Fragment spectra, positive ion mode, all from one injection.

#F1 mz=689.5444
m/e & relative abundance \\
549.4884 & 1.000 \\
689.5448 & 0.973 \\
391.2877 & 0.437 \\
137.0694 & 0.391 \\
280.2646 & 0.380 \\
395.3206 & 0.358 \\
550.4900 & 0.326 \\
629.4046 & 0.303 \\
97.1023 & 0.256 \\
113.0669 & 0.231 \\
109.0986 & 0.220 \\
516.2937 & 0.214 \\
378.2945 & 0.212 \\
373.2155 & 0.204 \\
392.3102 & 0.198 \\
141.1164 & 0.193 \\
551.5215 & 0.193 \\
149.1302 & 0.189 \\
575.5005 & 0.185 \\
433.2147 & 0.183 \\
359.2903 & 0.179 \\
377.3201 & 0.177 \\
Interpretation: Likely formula C39H74N2O6 ([M+Na]+, ion C39H74N2NaO6+). This ion alone may not settle the call. Estimated probability 0.75. It comes off at 8.0 min.
Annotated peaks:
  689.5448 C39H74N2NaO6+ precursor
  391.2877 C24H39O4+
  378.2945 C27H38O+•
  280.2646 C18H34NO+
  137.0694 C5H10N2NaO+
  97.1023 C7H13+

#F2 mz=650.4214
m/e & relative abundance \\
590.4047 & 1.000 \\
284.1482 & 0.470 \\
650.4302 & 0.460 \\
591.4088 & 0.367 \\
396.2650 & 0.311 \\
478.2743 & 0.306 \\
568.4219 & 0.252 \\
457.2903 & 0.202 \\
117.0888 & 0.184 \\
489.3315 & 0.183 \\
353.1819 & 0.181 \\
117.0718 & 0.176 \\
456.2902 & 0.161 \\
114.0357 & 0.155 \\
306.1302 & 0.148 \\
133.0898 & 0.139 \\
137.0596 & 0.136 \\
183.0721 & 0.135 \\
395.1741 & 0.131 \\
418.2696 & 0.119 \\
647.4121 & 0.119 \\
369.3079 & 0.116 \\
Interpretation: Losses from the precursor: C2H4O2 to 590.4047. It comes off at 8.1 min.

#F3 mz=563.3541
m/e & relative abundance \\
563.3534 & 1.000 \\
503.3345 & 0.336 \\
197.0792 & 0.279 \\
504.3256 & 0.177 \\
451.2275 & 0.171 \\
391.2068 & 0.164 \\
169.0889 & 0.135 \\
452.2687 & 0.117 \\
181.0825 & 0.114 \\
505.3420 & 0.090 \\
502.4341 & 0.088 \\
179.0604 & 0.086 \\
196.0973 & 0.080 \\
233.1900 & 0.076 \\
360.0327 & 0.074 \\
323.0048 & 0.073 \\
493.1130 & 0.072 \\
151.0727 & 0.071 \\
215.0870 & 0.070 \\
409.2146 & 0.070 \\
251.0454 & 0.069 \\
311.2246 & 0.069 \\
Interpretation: Losses from the precursor: C2H4O2 to 503.3345. It comes off at 8.2 min.

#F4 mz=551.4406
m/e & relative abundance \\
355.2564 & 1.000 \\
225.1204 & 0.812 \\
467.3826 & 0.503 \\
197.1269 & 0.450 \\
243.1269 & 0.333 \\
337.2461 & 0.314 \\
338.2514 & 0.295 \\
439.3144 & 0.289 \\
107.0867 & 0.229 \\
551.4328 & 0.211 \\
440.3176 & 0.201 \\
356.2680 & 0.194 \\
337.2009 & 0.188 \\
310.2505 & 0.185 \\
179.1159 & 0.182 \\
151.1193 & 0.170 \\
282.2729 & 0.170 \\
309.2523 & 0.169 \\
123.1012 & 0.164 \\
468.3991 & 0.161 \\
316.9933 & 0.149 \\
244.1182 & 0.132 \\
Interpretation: Small ions: 107.0867 C8H11+. It comes off at 8.6 min.

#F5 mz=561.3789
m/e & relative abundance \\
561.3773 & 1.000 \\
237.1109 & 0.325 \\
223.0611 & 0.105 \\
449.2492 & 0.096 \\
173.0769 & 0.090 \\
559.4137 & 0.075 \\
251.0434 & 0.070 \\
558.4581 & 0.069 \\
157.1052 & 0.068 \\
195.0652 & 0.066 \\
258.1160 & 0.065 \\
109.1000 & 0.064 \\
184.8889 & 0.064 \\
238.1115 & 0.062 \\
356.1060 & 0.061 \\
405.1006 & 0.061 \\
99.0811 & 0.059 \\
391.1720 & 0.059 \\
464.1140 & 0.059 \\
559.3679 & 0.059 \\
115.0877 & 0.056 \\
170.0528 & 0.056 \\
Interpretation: Small ions: 115.0877 C5H11N2O+. It comes off at 8.6 min.

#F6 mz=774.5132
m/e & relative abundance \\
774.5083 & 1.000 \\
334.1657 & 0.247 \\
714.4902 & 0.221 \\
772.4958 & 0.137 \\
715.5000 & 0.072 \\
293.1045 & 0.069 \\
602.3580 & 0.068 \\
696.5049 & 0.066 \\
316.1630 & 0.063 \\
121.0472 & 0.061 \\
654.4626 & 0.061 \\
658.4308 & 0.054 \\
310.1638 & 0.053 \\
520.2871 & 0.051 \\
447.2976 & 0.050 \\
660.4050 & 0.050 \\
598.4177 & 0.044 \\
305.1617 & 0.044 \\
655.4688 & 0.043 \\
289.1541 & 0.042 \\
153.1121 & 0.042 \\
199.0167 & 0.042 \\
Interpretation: Losses from the precursor: C2H4O2 to 714.4902. It comes off at 8.7 min.

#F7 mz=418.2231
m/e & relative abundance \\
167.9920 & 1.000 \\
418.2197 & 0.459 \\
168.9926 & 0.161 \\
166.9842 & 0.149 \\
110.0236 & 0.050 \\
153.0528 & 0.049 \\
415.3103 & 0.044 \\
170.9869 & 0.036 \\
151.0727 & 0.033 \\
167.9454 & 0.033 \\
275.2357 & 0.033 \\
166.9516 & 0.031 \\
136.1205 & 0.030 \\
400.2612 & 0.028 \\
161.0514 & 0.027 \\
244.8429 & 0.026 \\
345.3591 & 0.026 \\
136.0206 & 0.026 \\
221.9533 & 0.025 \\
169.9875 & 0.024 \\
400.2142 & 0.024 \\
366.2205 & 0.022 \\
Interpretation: Small ions: 110.0236 C5H4NO2+. Candidate ion formulas, none certain: C18H37NNaO6S+ 0.35. It comes off at 9.0 min.

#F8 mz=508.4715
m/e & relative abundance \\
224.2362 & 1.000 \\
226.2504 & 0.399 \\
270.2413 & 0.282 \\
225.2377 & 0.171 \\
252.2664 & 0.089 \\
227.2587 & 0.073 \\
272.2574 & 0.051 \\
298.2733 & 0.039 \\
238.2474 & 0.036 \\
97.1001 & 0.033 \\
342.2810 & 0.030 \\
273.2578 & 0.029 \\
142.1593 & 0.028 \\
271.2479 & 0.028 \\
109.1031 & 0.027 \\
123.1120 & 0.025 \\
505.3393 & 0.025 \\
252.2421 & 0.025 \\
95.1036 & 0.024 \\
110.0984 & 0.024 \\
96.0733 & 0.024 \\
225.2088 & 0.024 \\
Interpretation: A weak lead: Cer 32:2;O2, C32H61NO3, [M+H]+. This scan alone may not settle the call. Estimated probability 0.53. It comes off at 9.4 min.
Annotated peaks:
  272.2574 C16H34NO2+
  270.2413 C16H32NO2+
  224.2362 C15H30N+

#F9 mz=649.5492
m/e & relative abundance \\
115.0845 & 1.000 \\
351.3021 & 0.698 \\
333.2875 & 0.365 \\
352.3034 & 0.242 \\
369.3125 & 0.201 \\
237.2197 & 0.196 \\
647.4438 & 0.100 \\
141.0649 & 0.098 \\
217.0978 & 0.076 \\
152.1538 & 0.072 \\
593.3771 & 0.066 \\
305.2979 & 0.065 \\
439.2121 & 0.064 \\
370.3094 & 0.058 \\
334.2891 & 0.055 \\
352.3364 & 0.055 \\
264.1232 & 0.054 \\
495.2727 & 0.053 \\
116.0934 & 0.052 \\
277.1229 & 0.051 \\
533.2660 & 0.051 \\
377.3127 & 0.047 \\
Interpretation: Likely formula C39H72N2O5 ([M+H]+, ion C39H73N2O5+). Estimated probability 0.71. It comes off at 9.7 min.
Annotated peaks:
  369.3125 C21H41N2O3+
  264.1232 C14H18NO4+
  237.2197 C16H29O+
  217.0978 C12H13N2O2+
  141.0649 C6H9N2O2+

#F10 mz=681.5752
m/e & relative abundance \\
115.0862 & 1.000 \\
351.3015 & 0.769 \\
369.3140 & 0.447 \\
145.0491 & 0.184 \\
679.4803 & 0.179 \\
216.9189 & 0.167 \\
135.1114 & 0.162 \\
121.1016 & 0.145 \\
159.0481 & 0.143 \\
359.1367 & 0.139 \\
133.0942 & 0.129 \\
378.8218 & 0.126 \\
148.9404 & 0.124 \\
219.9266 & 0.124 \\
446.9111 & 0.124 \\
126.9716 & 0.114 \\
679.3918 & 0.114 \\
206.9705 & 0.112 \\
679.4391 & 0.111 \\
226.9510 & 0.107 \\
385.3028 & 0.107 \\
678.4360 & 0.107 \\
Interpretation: Best ion formula, uncertain: C40H77N2O6+. Estimated probability 0.86. It comes off at 12.2 min.
Ranked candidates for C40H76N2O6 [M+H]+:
  CCCCCCCCCCCCCC(CC(=O)NC(CCCN)C(=O)O)OC(=O)C(O)CCCCCCCCC1CC1CCCCCC, p=0.20
  CCCCCCCCCCCCCC(CC(=O)NC(CCCN)C(=O)O)OC(=O)CC(O)CCCCCCCC1CC1CCCCCC, p=0.15
  not listed, p=0.65
Annotated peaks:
  351.3015 C21H39N2O2+
  145.0491 C6H9O4+
  121.1016 C9H13+
  115.0862 C5H11N2O+

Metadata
Source: Trachymyrmex septentrionalis fungus garden (with Leucoagaricus fungus)
Instrument: maXis
Study design: Fungus gardens of the ant Trachymyrmex septentrionalis were collected from colonies at several sites and extracted with dichloromethane-methanol. The study is a survey of fungus garden chemistry by LC-MS/MS, with solvent blanks and standard mixes as controls.
Method: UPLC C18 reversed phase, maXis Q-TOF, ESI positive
Health: healthy
Latitude and longitude as deposited: 34.92 N, 79.35 W
Extract: dichloromethane-methanol 2:1
Material: fungus garden
Setting: North Carolina (colony collection site)
Data set: Fungus-growing T. septentrionalis Gardens Extracts LC-MS/MS
